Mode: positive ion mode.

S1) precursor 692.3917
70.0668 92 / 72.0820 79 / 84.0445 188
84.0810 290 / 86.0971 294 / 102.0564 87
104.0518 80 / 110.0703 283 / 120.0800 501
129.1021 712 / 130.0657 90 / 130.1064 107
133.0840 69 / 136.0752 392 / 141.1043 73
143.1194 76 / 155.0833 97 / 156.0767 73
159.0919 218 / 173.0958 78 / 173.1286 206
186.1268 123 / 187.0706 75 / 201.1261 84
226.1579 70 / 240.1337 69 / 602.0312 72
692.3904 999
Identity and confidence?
Fragments with one fitting formula: 156.0767 C6H10N3O2+, 130.0657 C9H8N+, 86.0971 C5H12N+, 84.0810 C5H10N+, 84.0445 C4H6NO+. Elutes at 246 s.

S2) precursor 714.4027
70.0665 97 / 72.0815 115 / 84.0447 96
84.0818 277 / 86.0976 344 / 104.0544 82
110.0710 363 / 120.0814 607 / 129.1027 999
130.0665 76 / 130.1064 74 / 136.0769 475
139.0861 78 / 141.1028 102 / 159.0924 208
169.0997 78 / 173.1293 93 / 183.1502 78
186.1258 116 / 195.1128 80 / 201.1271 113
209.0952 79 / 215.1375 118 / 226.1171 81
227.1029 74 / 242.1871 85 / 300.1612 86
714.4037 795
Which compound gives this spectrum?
Fragments with one fitting formula: 141.1028 C7H13N2O+, 110.0710 C5H8N3+, 84.0818 C5H10N+, 84.0447 C4H6NO+, 72.0815 C4H10N+. Elutes at 248 s.

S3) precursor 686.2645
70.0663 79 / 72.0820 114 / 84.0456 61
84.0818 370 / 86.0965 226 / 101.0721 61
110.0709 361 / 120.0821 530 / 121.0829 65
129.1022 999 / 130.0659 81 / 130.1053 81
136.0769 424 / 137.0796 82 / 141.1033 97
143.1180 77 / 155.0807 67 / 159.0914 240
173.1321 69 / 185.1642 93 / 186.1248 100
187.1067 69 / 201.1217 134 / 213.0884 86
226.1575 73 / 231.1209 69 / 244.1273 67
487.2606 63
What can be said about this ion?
Fragments with one fitting formula: 141.1033 C7H13N2O+, 130.0659 C9H8N+, 101.0721 C4H9N2O+, 86.0965 C5H12N+, 84.0818 C5H10N+. Elutes at 249 s.

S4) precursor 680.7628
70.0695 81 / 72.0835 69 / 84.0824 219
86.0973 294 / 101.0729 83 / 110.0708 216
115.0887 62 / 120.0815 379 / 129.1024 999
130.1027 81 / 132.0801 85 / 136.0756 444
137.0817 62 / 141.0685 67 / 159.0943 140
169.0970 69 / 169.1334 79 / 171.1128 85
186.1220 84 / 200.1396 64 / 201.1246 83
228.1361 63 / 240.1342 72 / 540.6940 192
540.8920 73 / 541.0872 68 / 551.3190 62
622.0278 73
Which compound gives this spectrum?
Fragments with one fitting formula: 86.0973 C5H12N+. Elutes at 252 s.

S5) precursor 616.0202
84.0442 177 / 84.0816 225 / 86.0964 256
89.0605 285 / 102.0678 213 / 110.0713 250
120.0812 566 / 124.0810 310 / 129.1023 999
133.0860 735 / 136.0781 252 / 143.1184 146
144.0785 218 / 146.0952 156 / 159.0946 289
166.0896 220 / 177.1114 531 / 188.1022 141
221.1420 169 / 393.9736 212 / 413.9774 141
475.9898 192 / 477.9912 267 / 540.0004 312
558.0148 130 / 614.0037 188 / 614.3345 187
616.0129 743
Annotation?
Fragments with one fitting formula: 143.1184 C7H15N2O+, 110.0713 C5H8N3+, 89.0605 C4H9O2+, 86.0964 C5H12N+, 84.0816 C5H10N+, 84.0442 C4H6NO+. Elutes at 261 s.

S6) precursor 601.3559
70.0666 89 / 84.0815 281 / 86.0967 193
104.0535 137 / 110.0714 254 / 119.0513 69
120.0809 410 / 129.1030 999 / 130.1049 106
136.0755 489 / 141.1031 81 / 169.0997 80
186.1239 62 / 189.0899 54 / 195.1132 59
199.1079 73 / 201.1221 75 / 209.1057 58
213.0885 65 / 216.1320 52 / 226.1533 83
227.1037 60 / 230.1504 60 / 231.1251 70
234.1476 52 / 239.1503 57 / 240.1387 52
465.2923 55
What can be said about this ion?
Fragments with one fitting formula: 141.1031 C7H13N2O+, 110.0714 C5H8N3+, 86.0967 C5H12N+, 84.0815 C5H10N+. Elutes at 261 s.

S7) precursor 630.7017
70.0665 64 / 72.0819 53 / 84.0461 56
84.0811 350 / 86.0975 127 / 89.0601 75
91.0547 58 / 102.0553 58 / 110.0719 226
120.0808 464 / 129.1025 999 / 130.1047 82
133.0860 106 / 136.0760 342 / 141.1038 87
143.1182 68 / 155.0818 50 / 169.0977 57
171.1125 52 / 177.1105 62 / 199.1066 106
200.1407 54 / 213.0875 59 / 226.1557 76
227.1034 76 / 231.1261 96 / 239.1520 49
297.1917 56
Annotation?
Fragments with one fitting formula: 102.0553 C4H8NO2+, 91.0547 C7H7+, 89.0601 C4H9O2+, 86.0975 C5H12N+, 84.0811 C5H10N+. Elutes at 262 s.

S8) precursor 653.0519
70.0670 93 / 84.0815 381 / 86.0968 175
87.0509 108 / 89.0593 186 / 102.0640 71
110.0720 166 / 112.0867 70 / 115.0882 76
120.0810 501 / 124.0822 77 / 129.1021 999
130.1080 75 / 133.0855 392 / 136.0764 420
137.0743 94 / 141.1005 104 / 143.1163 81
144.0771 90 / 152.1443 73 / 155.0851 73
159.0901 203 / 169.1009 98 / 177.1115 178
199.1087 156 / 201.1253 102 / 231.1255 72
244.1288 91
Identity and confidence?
Fragments with one fitting formula: 152.1443 C10H18N+, 144.0771 C5H10N3O2+, 112.0867 C5H10N3+, 86.0968 C5H12N+, 84.0815 C5H10N+. Elutes at 264 s.

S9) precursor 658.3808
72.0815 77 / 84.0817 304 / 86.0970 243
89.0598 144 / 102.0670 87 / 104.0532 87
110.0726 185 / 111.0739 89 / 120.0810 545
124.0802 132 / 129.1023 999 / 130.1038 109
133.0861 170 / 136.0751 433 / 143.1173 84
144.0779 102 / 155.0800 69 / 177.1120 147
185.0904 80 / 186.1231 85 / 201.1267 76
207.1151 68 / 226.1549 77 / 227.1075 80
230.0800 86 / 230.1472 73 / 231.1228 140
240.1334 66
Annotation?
Fragments with one fitting formula: 89.0598 C4H9O2+, 86.0970 C5H12N+, 84.0817 C5H10N+, 72.0815 C4H10N+. Elutes at 264 s.

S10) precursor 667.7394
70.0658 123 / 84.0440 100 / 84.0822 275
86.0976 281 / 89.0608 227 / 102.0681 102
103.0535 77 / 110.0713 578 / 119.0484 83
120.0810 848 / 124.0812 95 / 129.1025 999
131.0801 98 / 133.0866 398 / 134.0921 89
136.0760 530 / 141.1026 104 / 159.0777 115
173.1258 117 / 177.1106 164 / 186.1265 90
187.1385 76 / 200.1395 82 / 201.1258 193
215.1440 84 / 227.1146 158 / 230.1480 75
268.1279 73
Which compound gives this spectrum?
Fragments with one fitting formula: 133.0866 C6H13O3+, 110.0713 C5H8N3+, 89.0608 C4H9O2+, 84.0440 C4H6NO+, 70.0658 C4H8N+. Elutes at 265 s.

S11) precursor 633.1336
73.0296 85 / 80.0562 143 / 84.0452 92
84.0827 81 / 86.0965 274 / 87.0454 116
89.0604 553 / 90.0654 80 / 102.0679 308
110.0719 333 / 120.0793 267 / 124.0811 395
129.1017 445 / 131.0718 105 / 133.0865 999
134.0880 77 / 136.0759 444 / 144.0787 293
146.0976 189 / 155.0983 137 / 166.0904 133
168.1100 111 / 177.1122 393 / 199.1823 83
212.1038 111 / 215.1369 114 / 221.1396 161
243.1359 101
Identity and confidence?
Fragments with one fitting formula: 146.0976 C10H12N+, 133.0865 C6H13O3+, 89.0604 C4H9O2+, 86.0965 C5H12N+, 84.0452 C4H6NO+. Elutes at 275 s.

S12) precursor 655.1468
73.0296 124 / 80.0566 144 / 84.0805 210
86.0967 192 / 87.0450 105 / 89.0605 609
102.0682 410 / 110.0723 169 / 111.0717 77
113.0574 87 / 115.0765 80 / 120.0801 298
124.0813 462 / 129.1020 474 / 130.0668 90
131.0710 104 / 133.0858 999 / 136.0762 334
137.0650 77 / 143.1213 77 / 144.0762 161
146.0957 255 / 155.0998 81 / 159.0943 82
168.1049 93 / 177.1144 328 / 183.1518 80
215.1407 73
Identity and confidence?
Fragments with one fitting formula: 131.0710 C6H11O3+, 115.0765 C6H11O2+, 89.0605 C4H9O2+, 87.0450 C4H7O2+, 86.0967 C5H12N+, 84.0805 C5H10N+. Elutes at 277 s.

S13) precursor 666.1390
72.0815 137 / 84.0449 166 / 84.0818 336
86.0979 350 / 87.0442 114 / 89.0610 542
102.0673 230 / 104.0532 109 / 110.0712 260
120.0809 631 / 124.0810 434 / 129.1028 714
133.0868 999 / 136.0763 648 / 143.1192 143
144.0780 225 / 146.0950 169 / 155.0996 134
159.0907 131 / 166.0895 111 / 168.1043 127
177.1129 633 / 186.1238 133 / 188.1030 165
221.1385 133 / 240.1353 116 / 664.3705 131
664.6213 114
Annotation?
Fragments with one fitting formula: 143.1192 C7H15N2O+, 133.0868 C6H13O3+, 110.0712 C5H8N3+, 87.0442 C4H7O2+, 84.0818 C5H10N+, 84.0449 C4H6NO+, 72.0815 C4H10N+. Elutes at 277 s.

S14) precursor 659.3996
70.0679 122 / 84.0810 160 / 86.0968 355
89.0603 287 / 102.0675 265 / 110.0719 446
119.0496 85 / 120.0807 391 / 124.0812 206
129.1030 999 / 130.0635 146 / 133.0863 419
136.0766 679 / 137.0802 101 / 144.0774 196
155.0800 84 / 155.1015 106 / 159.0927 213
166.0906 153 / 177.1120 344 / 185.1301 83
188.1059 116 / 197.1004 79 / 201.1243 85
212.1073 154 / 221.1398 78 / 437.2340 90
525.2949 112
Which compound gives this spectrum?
Fragments with one fitting formula: 144.0774 C5H10N3O2+, 133.0863 C6H13O3+, 89.0603 C4H9O2+, 86.0968 C5H12N+, 84.0810 C5H10N+. Elutes at 277 s.

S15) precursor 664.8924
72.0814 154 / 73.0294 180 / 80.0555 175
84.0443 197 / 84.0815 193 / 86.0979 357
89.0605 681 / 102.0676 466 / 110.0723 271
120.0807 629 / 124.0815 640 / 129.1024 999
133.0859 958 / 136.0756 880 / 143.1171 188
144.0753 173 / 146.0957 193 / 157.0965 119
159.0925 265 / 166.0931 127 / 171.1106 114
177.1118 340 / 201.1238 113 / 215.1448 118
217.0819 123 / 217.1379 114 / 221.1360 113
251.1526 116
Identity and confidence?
Fragments with one fitting formula: 89.0605 C4H9O2+, 84.0815 C5H10N+, 84.0443 C4H6NO+, 73.0294 C3H5O2+, 72.0814 C4H10N+. Elutes at 277 s.

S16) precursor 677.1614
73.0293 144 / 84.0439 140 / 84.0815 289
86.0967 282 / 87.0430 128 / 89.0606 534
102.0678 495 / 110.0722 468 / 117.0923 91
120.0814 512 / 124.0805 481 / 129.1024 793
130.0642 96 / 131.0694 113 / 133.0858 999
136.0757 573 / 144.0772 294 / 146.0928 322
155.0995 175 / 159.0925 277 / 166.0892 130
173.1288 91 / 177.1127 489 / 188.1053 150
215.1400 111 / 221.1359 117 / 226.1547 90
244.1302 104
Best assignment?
Fragments with one fitting formula: 146.0928 C5H12N3O2+, 144.0772 C5H10N3O2+, 117.0923 C6H13O2+, 89.0606 C4H9O2+, 86.0967 C5H12N+, 84.0815 C5H10N+, 73.0293 C3H5O2+. Elutes at 278 s.

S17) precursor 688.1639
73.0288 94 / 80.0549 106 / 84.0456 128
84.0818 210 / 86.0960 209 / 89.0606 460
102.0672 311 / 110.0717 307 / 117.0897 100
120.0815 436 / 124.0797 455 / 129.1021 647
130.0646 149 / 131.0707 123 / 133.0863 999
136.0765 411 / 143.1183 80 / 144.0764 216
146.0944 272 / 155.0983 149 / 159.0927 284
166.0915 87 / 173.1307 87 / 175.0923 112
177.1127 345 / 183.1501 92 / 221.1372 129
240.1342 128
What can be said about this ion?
Fragments with one fitting formula: 133.0863 C6H13O3+, 131.0707 C6H11O3+, 110.0717 C5H8N3+, 89.0606 C4H9O2+, 86.0960 C5H12N+, 84.0818 C5H10N+, 73.0288 C3H5O2+. Candidate ion formulas, none certain: C30H30N3O16+, score 0.10. Elutes at 279 s.

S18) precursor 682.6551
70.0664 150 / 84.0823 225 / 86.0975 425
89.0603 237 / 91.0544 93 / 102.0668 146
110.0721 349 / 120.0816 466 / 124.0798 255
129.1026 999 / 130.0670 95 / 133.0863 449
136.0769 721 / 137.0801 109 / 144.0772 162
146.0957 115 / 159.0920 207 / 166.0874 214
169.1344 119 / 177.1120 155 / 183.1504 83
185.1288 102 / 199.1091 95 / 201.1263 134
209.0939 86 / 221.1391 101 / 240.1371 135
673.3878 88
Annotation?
Fragments with one fitting formula: 169.1344 C9H17N2O+, 166.0874 C9H12NO2+, 144.0772 C5H10N3O2+, 91.0544 C7H7+, 89.0603 C4H9O2+, 86.0975 C5H12N+. Elutes at 279 s.

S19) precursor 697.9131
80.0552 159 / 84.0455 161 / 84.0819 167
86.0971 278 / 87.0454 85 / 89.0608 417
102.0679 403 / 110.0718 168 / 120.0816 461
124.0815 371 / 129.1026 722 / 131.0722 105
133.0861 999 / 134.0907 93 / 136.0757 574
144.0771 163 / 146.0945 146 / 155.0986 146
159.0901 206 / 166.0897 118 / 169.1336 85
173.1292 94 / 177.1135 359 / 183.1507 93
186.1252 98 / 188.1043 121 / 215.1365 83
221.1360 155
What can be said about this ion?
Fragments with one fitting formula: 144.0771 C5H10N3O2+, 110.0718 C5H8N3+, 89.0608 C4H9O2+, 86.0971 C5H12N+. Elutes at 279 s.

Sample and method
Organism or sample type: Homo sapiens
Instrument: impact
Clinical group: inflammatory bowel disease
Material: intestinal biopsy
